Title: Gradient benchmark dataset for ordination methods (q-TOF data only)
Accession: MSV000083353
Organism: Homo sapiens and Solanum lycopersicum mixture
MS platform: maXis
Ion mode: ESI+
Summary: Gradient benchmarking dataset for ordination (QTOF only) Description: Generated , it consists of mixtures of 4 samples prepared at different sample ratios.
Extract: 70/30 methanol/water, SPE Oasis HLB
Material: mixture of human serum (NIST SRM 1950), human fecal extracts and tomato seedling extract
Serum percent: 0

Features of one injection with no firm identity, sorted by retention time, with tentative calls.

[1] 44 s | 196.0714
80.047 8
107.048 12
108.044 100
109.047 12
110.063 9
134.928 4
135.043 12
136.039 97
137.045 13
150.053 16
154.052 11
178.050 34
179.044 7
Ion formula probably C8H10N3O3+.
Assigned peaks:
107.048 = C7H7O+ (CH3N3O2 lost)
108.044 = C6H6NO+ (C2H4N2O2 lost)
136.039 = C7H6NO2+ (CH4N2O lost)
179.044 = C8H7N2O3+ (NH3 lost)
Structure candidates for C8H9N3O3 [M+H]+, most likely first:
NC(=O)NC(=O)c1cc(N)ccc1O (in silico) (0.13)
other (0.87)

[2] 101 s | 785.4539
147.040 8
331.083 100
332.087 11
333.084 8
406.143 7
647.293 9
Ion formula probably C44H65O12+. A better scan would help confirm this.
Assigned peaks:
331.083 = C17H15O7+
333.084 = C13H17O10+

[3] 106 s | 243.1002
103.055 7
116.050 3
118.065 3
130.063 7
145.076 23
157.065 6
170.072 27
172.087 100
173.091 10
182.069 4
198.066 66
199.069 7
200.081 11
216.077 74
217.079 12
C11H11N6O+; most likely C11H10N6O as [M+H]+. No structure assigned.
Assigned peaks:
145.076 = C9H9N2+ (C2H2N4O lost)
170.072 = C10H8N3+ (CH3N3O lost)
172.087 = C10H10N3+ (CHN3O lost)

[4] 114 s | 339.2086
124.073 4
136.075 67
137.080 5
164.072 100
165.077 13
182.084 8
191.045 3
Ion formula probably C21H27N2O2+. A better scan would help confirm this.
Assigned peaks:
136.075 = C8H10NO+
164.072 = C9H10NO2+ (C12H17N lost)

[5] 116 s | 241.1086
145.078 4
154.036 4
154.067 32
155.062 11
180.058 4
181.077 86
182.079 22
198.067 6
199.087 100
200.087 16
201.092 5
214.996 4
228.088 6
[M+H]+ of C13H12N4O; best candidate, uncertain: 1-methyl-9H-pyrido[3,4-b]indole-3-carbohydrazide, Cc1nc(C(=O)NN)cc2c1[nH]c1ccccc12.
Assigned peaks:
155.062 = C10H7N2+ (C3H6N2O lost)
181.077 = C12H9N2+ (CH4N2O lost)
198.067 = C11H8N3O+ (C2H5N lost)
199.087 = C12H11N2O+ (CH2N2 lost)
Structure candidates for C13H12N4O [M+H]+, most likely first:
1-methyl-9H-pyrido[3,4-b]indole-3-carbohydrazide, Cc1nc(C(=O)NN)cc2c1[nH]c1ccccc12 (0.54)
other (0.46)

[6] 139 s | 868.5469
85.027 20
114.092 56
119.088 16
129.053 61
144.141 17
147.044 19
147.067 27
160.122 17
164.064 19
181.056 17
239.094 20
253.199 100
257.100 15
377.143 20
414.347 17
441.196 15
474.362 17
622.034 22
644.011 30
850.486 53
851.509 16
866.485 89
Ion formula probably C46H78NO14+.

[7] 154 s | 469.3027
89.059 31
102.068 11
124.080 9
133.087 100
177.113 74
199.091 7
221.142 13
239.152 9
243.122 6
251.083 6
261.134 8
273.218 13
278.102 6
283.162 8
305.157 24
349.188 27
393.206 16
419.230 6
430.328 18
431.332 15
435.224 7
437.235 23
Ion formula probably C22H45O10+.
Assigned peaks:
89.059 = C4H9O2+
133.087 = C6H13O3+
177.113 = C8H17O4+
243.122 = C12H19O5+

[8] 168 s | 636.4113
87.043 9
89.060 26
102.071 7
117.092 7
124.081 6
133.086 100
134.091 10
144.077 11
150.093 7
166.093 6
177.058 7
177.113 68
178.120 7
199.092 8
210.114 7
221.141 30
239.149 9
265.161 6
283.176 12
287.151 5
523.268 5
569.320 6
C35H58NO9+; most likely C35H57NO9 as [M+H]+. No structure assigned. Likely class: Steroids and steroid derivatives. A better scan would help confirm this.
Assigned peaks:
87.043 = C4H7O2+
117.092 = C6H13O2+
150.093 = C9H12NO+
210.114 = C11H16NO3+
239.149 = C10H23O6+
283.176 = C12H27O7+
Structure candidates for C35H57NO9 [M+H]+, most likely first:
CC(=O)OC1CC(C)CNC12OC1CC3C4CCC5CC(OC6OC(CO)C(O)C(O)C6O)CCC5(C)C4CCC3(C)C1C2C (in silico) (0.15)
other (0.85)

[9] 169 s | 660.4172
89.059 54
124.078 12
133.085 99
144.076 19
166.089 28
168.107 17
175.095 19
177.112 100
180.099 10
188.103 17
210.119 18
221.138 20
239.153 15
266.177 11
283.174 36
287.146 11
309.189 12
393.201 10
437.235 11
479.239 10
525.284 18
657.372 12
Ion formula probably C30H62NO14+.
Assigned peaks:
89.059 = C4H9O2+
133.085 = C6H13O3+
175.095 = C8H15O4+
177.112 = C8H17O4+
221.138 = C10H21O5+
266.177 = C15H24NO3+
283.174 = C12H27O7+
309.189 = C14H29O7+
479.239 = C18H39O14+ (C12H23N lost)

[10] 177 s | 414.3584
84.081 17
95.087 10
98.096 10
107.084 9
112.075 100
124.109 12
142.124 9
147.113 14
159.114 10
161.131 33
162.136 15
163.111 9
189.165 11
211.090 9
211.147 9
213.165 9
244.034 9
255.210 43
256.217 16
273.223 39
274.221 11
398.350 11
Ion formula probably C24H48NO4+.
Assigned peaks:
84.081 = C5H10N+
95.087 = C7H11+
98.096 = C6H12N+
107.084 = C8H11+
112.075 = C6H10NO+
142.124 = C8H16NO+
161.131 = C12H17+
163.111 = C11H15O+
189.165 = C14H21+
211.147 = C16H19+
213.165 = C16H21+

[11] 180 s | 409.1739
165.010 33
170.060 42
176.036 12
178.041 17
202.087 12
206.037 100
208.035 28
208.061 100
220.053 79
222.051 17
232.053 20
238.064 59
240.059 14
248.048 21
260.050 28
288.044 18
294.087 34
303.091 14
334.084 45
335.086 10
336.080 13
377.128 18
Likely metal adduct ion.

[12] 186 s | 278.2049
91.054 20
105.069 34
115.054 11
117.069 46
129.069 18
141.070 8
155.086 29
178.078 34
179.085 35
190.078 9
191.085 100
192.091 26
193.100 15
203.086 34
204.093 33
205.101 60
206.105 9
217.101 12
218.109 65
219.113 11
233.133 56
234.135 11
Reads as calcium adduct ion (CaC12H32NO3+).

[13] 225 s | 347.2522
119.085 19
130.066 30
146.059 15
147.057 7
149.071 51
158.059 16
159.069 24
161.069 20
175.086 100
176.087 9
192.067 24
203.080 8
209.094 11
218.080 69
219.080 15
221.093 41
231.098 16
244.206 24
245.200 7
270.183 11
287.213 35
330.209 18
Reads as calcium adduct ion (CaC15H37N3O3+).

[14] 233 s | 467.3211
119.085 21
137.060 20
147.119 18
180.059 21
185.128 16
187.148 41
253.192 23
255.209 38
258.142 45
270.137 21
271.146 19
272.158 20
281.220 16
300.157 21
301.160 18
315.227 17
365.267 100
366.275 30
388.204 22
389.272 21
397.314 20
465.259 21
Tentatively glycocholic acid, CC(CCC(=O)NCC(=O)O)C1CCC2C3C(O)CC4CC(O)CCC4(C)C3CC(O)C12C or a related isomer (C26H43NO6, [M+H]+). What was isolated is the M+1 isotope of that ion.

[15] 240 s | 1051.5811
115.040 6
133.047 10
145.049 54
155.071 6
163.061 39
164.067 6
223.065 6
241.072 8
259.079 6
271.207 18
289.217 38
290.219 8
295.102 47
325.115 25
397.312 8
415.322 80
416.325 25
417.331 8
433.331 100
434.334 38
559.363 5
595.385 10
Tentatively Tomatine, CC1CCC2(NC1)OC1CC3C4CCC5CC(OC6OC(CO)C(OC7OC(CO)C(O)C(OC8OCC(O)C(O)C8O)C7OC7OC(CO)C(O)C(O)C7O)C(O)C6O)CCC5(C)C4CCC3(C)C1C2C or a related isomer (C50H83NO21, [M+NH4]+).
Assigned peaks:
115.040 = C5H7O3+
145.049 = C6H9O4+
155.071 = C8H11O3+
163.061 = C6H11O5+
241.072 = C11H13O6+
271.207 = C19H27O+
289.217 = C19H29O2+
295.102 = C11H19O9+
397.312 = C27H41O2+
415.322 = C27H43O3+
